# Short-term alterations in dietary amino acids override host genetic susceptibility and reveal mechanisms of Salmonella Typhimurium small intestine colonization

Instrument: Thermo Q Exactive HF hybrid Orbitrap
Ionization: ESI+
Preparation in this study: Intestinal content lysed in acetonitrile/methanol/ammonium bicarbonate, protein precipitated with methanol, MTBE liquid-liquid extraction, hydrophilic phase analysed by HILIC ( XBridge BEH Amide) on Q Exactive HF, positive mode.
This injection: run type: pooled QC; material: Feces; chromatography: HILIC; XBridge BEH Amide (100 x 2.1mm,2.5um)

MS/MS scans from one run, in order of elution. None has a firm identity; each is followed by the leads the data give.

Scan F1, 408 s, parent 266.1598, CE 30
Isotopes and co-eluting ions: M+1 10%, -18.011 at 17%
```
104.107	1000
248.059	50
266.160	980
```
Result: Best ion formula, uncertain: C11H24NO6+. (p = 0.77).
Peaks:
  104.107 C5H14NO+
  266.160 C11H24NO6+ (precursor)

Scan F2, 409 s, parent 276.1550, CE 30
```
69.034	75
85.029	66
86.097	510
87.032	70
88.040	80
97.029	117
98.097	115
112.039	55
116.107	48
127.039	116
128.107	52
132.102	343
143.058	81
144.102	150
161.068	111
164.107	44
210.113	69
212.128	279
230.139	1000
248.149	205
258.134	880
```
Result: Low-mass fragments fit 144.102 C7H14NO2+, 132.102 C6H14NO2+, 128.107 C7H14NO+, 127.039 C6H7O3+, 112.039 C5H6NO2+, 98.097 C6H12N+, 97.029 C5H5O2+, 88.040 C3H6NO2+, 86.097 C5H12N+, 85.029 C4H5O2+, 69.034 C4H5O+. The spectrum may be mixed.

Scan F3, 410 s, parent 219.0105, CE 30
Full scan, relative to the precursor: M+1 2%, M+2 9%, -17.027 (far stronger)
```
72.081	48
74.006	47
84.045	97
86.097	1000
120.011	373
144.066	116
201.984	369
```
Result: The ion is C3H11N2O5S2+. This ion alone may not settle the call. Much of the strong signal is not assigned to this ion.

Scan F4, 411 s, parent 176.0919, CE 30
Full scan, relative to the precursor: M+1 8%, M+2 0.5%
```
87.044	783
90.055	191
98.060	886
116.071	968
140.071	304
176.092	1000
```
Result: [M+H]+ of C7H13NO4, probably Spermidic acid, O=C(O)CCCNCCC(=O)O. (p = 0.71).
Candidates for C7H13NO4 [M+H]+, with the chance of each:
  Spermidic acid, O=C(O)CCCNCCC(=O)O, p=71%
  something else, p=29%
Peaks:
  87.044 C4H7O2+ from *CCCC(=O)O
  90.055 C3H8NO2+
  98.060 C5H8NO+
  116.071 C5H10NO2+
  140.071 C7H10NO2+
  176.092 C7H14NO4+ (precursor)

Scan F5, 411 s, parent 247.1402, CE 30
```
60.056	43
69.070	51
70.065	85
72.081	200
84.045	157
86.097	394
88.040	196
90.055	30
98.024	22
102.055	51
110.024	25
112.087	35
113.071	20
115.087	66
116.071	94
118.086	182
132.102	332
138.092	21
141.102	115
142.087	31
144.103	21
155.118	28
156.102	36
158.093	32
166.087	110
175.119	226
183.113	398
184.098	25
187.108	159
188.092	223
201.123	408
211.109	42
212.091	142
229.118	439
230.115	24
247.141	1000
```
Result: Likely formula C9H18N4O4 ([M+H]+, ion C9H19N4O4+). Likely class: Carboxylic acids and derivatives. (p = 0.79) The spectrum may be mixed.
Peaks:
  69.070 C5H9+
  70.065 C4H8N+
  72.081 C4H10N+
  84.045 C4H6NO+
  86.097 C5H12N+
  88.040 C3H6NO2+
  90.055 C3H8NO2+
  98.024 C4H4NO2+
  102.055 C4H8NO2+
  110.024 C5H4NO2+
  112.087 C5H10N3+
  113.071 C5H9N2O+
  115.087 C5H11N2O+
  116.071 C5H10NO2+
  118.086 C5H12NO2+
  132.102 C6H14NO2+
  138.092 C8H12NO+
  141.102 C7H13N2O+
  142.087 C7H12NO2+
  144.103 C7H14NO2+
  155.118 C8H15N2O+
  156.102 C8H14NO2+
  158.093 C6H12N3O2+
  175.119 C6H15N4O2+
  187.108 C8H15N2O3+
  188.092 C8H14NO4+
  247.141 C9H19N4O4+ (precursor)

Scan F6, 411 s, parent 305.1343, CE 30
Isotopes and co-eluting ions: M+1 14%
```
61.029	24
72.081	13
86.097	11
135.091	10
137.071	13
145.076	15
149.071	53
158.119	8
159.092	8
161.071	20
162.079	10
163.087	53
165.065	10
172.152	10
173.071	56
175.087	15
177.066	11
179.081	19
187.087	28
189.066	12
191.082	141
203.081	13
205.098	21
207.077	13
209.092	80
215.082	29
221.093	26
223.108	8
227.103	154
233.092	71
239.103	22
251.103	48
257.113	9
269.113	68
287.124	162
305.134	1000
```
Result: [M+H]+ of C12H20N2O7; probably Deoxyfructosazine, OCC(O)C(O)Cc1cnc(C(O)C(O)C(O)CO)cn1 or a near isomer. Likely class: Diazines. (p = 0.74).
Candidates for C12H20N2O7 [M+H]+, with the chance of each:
  Deoxyfructosazine, OCC(O)C(O)Cc1cnc(C(O)C(O)C(O)CO)cn1, p=11%
  OCC(O)C(O)Cc1cncc(C(O)C(O)C(O)CO)n1, p=11%
  something else, p=78%
Peaks:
  61.029 C2H5O2+
  72.081 C4H10N+
  86.097 C5H12N+
  135.091 C8H11N2+
  137.071 C7H9N2O+
  145.076 C9H9N2+
  149.071 C8H9N2O+
  158.119 C8H16NO2+
  159.092 C10H11N2+
  161.071 C9H9N2O+
  163.087 C9H11N2O+
  173.071 C10H9N2O+
  175.087 C10H11N2O+
  177.066 C9H9N2O2+
  179.081 C9H11N2O2+
  187.087 C11H11N2O+
  189.066 C10H9N2O2+
  191.082 C10H11N2O2+
  203.081 C11H11N2O2+
  205.098 C11H13N2O2+
  207.077 C10H11N2O3+
  209.092 C10H13N2O3+
  215.082 C12H11N2O2+
  221.093 C11H13N2O3+
  223.108 C11H15N2O3+
  227.103 C10H15N2O4+
  233.092 C12H13N2O3+
  239.103 C11H15N2O4+
  251.103 C12H15N2O4+
  257.113 C11H17N2O5+
  269.113 C12H17N2O5+
  287.124 C12H19N2O6+
  305.134 C12H21N2O7+ (precursor)

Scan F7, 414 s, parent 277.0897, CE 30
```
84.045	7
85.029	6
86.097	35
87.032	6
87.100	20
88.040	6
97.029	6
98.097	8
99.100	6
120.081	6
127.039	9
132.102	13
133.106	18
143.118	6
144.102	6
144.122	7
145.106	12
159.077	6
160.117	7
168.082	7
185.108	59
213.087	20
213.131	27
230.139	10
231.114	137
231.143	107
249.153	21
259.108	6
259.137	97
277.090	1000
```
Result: Low-mass fragments fit 127.039 C6H7O3+, 86.097 C5H12N+. The spectrum may be mixed.

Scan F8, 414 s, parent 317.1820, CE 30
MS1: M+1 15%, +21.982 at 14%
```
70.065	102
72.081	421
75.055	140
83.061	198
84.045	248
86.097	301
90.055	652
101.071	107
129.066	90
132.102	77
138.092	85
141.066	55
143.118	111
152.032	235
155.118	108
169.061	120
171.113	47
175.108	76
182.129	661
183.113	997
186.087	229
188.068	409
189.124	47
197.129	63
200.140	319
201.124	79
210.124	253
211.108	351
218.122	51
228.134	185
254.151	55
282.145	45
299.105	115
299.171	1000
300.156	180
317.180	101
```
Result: Tentatively Gln-Val-Ala, CC(NC(=O)C(NC(=O)C(N)CCC(N)=O)C(C)C)C(=O)O or a related isomer (C13H24N4O5, [M+H]+). (p = 0.51).
Candidates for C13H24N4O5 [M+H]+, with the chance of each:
  Gln-Val-Ala, CC(NC(=O)C(NC(=O)C(N)CCC(N)=O)C(C)C)C(=O)O, p=36%
  something else, p=64%
Peaks:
  70.065 C4H8N+
  72.081 C4H10N+
  75.055 C2H7N2O+
  83.061 C4H7N2+
  84.045 C4H6NO+
  86.097 C5H12N+
  90.055 C3H8NO2+
  101.071 C4H9N2O+
  129.066 C5H9N2O2+
  132.102 C6H14NO2+
  138.092 C8H12NO+
  141.066 C6H9N2O2+
  143.118 C7H15N2O+
  152.032 C5H4N4O2+•
  155.118 C8H15N2O+
  169.061 C7H9N2O3+
  171.113 C8H15N2O2+
  175.108 C7H15N2O3+
  182.129 C9H16N3O+
  183.113 C9H15N2O2+
  186.087 C7H12N3O3+
  189.124 C8H17N2O3+
  197.129 C10H17N2O2+
  200.140 C9H18N3O2+
  201.124 C9H17N2O3+
  210.124 C10H16N3O2+
  211.108 C10H15N2O3+
  228.134 C10H18N3O3+
  254.151 C12H20N3O3+
  282.145 C13H20N3O4+
  299.171 C13H23N4O4+
  300.156 C13H22N3O5+
  317.180 C13H25N4O5+ (precursor)
